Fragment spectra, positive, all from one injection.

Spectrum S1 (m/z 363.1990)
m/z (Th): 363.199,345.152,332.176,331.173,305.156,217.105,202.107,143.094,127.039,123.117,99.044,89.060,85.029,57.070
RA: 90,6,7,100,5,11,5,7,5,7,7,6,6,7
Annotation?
Best ion formula, uncertain: C15H32NaO8+. This ion alone may not settle the call. (p = 0.61). Eluted at 124 s.
Peak formulas, by exact mass: 57.070 = C4H9+; 85.029 = C4H5O2+; 89.060 = C4H9O2+; 99.044 = C5H7O2+; 123.117 = C9H15+; 127.039 = C6H7O3+; 217.105 = C8H18NaO5+ (loss of C7H14O3); 331.173 = C14H28NaO7+ (loss of CH4O); 363.199 = precursor

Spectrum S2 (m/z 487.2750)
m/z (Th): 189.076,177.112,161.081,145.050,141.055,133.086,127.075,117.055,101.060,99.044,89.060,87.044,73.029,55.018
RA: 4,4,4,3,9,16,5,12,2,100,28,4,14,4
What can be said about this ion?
Best ion formula, uncertain: C21H43O12+. This ion alone may not settle the call. (p = 0.55). Eluted at 126 s.
Peak formulas, by exact mass: 55.018 = C3H3O+; 73.029 = C3H5O2+; 87.044 = C4H7O2+; 89.060 = C4H9O2+; 99.044 = C5H7O2+; 117.055 = C5H9O3+; 127.075 = C7H11O2+; 141.055 = C7H9O3+; 161.081 = C7H13O4+

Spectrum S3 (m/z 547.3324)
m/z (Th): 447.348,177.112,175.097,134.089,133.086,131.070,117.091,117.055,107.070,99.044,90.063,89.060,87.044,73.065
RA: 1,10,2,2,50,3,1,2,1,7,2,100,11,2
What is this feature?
Likely dodecaethylene glycol, OCCOCCOCCOCCOCCOCCOCCOCCOCCOCCOCCOCCO (C24H50O13, [M+H]+). Likely class: Organooxygen compounds. (p = 0.84). Eluted at 126 s.
Peak formulas, by exact mass: 87.044 = C4H7O2+; 89.060 = C4H9O2+; 99.044 = C5H7O2+; 177.112 = C8H17O4+
Candidates for C24H50O13 [M+H]+, with the chance of each: dodecaethylene glycol, OCCOCCOCCOCCOCCOCCOCCOCCOCCOCCOCCOCCO: 84%; none of these: 16%

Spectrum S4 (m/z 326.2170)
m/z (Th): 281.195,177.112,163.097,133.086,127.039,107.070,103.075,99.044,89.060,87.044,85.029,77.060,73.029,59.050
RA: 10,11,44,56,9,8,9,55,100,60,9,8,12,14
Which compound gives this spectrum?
Best ion formula, uncertain: C14H32NO7+. (p = 0.65). Eluted at 127 s.
Peak formulas, by exact mass: 59.050 = C3H7O+; 73.029 = C3H5O2+; 77.060 = C3H9O2+; 85.029 = C4H5O2+; 87.044 = C4H7O2+; 89.060 = C4H9O2+; 99.044 = C5H7O2+; 103.075 = C5H11O2+; 107.070 = C4H11O3+; 127.039 = C6H7O3+ (loss of C8H25NO4); 163.097 = C7H15O4+ (loss of C7H17NO3); 177.112 = C8H17O4+ (loss of C6H15NO3); 281.195 = C13H29O6+ (loss of CH3NO)

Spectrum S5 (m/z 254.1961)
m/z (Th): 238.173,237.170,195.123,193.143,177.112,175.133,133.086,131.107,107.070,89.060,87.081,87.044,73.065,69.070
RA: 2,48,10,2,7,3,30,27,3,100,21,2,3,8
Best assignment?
Likely 2-[2-[2-(2-propoxyethoxy)ethoxy]ethoxy]ethanol, CCCOCCOCCOCCOCCO (C11H24O5, [M+NH4]+). Likely class: Organooxygen compounds. (p = 0.74). Eluted at 127 s.
Peak formulas, by exact mass: 69.070 = C5H9+ (loss of C6H19NO5); 87.081 = C5H11O+ (loss of C6H17NO4); 89.060 = C4H9O2+ (loss of C7H19NO3); 131.107 = C7H15O2+ (loss of C4H13NO3); 177.112 = C8H17O4+ (loss of C3H11NO); 195.123 = C8H19O5+ (loss of C3H9N); 237.170 = C11H25O5+ (loss of NH3)
Candidates for C11H24O5 [M+NH4]+, with the chance of each: 2-[2-[2-(2-propoxyethoxy)ethoxy]ethoxy]ethanol, CCCOCCOCCOCCOCCO: 74%; none of these: 26%

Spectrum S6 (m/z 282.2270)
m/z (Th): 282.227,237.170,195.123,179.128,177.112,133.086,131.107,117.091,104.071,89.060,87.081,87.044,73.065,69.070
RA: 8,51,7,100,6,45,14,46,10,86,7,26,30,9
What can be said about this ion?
Likely formula C13H28O5 ([M+NH4]+, ion C13H32NO5+). A better scan would help confirm this. (p = 0.78). Eluted at 128 s.
Peak formulas, by exact mass: 69.070 = C5H9+; 73.065 = C4H9O+; 87.044 = C4H7O2+ (loss of C9H25NO3); 87.081 = C5H11O+ (loss of C8H21NO4); 89.060 = C4H9O2+ (loss of C9H23NO3); 117.091 = C6H13O2+ (loss of C7H19NO3); 131.107 = C7H15O2+ (loss of C6H17NO3); 179.128 = C8H19O4+ (loss of C5H13NO); 195.123 = C8H19O5+ (loss of C5H13N); 237.170 = C11H25O5+ (loss of C2H7N); 282.227 = precursor

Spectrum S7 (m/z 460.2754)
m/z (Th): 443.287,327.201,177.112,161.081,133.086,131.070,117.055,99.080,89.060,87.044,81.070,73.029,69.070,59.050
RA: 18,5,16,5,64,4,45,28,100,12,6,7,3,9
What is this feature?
Tentatively COC(=O)COCCOCCOCCOCCOCCOCCOCCOCCO (C19H38O11, [M+NH4]+). Likely class: Carboxylic acids and derivatives. (p = 0.69). Eluted at 128 s.
Peak formulas, by exact mass: 59.050 = C3H7O+; 73.029 = C3H5O2+; 81.070 = C6H9+; 87.044 = C4H7O2+; 89.060 = C4H9O2+; 99.080 = C6H11O+; 117.055 = C5H9O3+; 161.081 = C7H13O4+; 177.112 = C8H17O4+; 327.201 = C14H31O8+ (loss of C5H11NO3)
Candidates for C19H38O11 [M+NH4]+, with the chance of each: COC(=O)COCCOCCOCCOCCOCCOCCOCCOCCO: 69%; O=C(O)CCOCCOCCOCCOCCOCCOCCOCCOCCO: 5%; none of these: 26%

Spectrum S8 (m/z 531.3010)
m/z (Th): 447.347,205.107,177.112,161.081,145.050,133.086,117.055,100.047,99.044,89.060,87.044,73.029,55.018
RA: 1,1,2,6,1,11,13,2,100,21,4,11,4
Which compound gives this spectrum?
Best ion formula, uncertain: C23H47O13+. (p = 0.88). Eluted at 129 s.
Peak formulas, by exact mass: 55.018 = C3H3O+; 73.029 = C3H5O2+; 89.060 = C4H9O2+; 99.044 = C5H7O2+; 117.055 = C5H9O3+; 161.081 = C7H13O4+

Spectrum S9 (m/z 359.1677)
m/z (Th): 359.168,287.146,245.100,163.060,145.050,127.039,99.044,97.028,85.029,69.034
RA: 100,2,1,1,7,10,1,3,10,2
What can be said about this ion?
Candidate ion formulas, none certain: C15H28NaO8+ (score 0.58, explains 100%). Top candidate: [M+Na]+ of C15H28O8. Assuming C15H28NaO8+: fragments: 287.146 C12H24NaO6+, 245.100 C9H18NaO6+, 163.060 C6H11O5+, 145.050 C6H9O4+, 127.039 C6H7O3+, 99.044 C5H7O2+, 97.028 C5H5O2+, 85.029 C4H5O2+, 69.034 C4H5O+. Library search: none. Eluted at 130 s.

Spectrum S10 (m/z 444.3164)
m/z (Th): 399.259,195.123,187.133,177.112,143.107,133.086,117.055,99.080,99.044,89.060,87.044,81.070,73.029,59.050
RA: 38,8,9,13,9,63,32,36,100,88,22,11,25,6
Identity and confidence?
Likely formula C20H42O9 ([M+NH4]+, ion C20H46NO9+). Likely class: Organooxygen compounds. (p = 0.84). Eluted at 131 s.
Peak formulas, by exact mass: 59.050 = C3H7O+; 73.029 = C3H5O2+; 81.070 = C6H9+; 87.044 = C4H7O2+; 89.060 = C4H9O2+; 99.044 = C5H7O2+; 99.080 = C6H11O+; 117.055 = C5H9O3+; 143.107 = C8H15O2+; 177.112 = C8H17O4+; 187.133 = C10H19O3+; 195.123 = C8H19O5+; 399.259 = C18H39O9+ (loss of C2H7N)

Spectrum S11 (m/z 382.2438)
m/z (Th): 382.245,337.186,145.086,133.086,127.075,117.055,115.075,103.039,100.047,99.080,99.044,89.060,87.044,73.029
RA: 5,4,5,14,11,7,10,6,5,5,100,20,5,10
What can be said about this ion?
Best ion formula, uncertain: C17H36NO8+. (p = 0.65). Eluted at 131 s.
Peak formulas, by exact mass: 73.029 = C3H5O2+; 87.044 = C4H7O2+; 89.060 = C4H9O2+; 99.044 = C5H7O2+; 99.080 = C6H11O+; 103.039 = C4H7O3+; 115.075 = C6H11O2+; 117.055 = C5H9O3+; 127.075 = C7H11O2+; 145.086 = C7H13O3+; 337.186 = C15H29O8+ (loss of C2H7N); 382.245 = precursor

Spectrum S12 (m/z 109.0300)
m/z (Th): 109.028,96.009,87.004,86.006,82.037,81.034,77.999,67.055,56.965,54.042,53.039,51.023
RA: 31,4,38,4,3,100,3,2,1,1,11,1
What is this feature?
Likely formula C6H4O2 ([M+H]+, ion C6H5O2+). (p = 0.80). Eluted at 132 s.
Peak formulas, by exact mass: 53.039 = C4H5+ (loss of C2O2); 81.034 = C5H5O+ (loss of CO); 109.028 = precursor
Candidates for C6H4O2 [M+H]+, with the chance of each: 1,4-benzoquinone, O=C1C=CC(=O)C=C1: 30%; 1,2-Benzoquinone, O=C1C=CC=CC1=O: 7%; 7-oxabicyclo[2.2.1]hepta-3,5-dien-2-one, O=C1C=C2C=CC1O2: 4%; none of these: 59%

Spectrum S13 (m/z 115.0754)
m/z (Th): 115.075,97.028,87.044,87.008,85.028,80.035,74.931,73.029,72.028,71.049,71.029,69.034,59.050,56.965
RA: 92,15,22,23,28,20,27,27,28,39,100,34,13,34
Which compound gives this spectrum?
Ion formula C6H11O2+; adduct and structure open. May be an in-source fragment. Eluted at 132 s.

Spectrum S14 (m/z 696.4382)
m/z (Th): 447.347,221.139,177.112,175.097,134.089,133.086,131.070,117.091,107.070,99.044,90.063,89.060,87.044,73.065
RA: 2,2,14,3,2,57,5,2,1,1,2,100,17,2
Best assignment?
Likely HO-PEG15-OH, OCCOCCOCCOCCOCCOCCOCCOCCOCCOCCOCCOCCOCCOCCOCCO (C30H62O16, [M+NH4]+). Likely class: Organooxygen compounds. (p = 0.89). Eluted at 135 s.
Peak formulas, by exact mass: 87.044 = C4H7O2+; 89.060 = C4H9O2+; 131.070 = C6H11O3+; 177.112 = C8H17O4+
Candidates for C30H62O16 [M+NH4]+, with the chance of each: HO-PEG15-OH, OCCOCCOCCOCCOCCOCCOCCOCCOCCOCCOCCOCCOCCOCCOCCO: 89%; none of these: 11%

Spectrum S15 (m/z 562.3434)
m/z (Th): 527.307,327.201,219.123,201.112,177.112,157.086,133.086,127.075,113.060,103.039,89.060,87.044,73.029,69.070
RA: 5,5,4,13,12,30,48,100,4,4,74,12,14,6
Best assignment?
Likely formula C24H48O13 ([M+NH4]+, ion C24H52NO13+). (p = 0.90). Eluted at 136 s.
Peak formulas, by exact mass: 69.070 = C5H9+; 73.029 = C3H5O2+; 87.044 = C4H7O2+; 89.060 = C4H9O2+; 103.039 = C4H7O3+; 113.060 = C6H9O2+; 127.075 = C7H11O2+; 157.086 = C8H13O3+; 177.112 = C8H17O4+; 201.112 = C10H17O4+; 219.123 = C10H19O5+; 327.201 = C14H31O8+; 527.307 = C24H47O12+ (loss of H2O + NH3)

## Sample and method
Source given for the study: environmental samples
Mass spectrometer: Q Exactive
Preparation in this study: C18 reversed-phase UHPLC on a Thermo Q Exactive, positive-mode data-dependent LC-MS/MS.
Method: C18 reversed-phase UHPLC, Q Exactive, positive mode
Project: EMP 500 Metabolomics
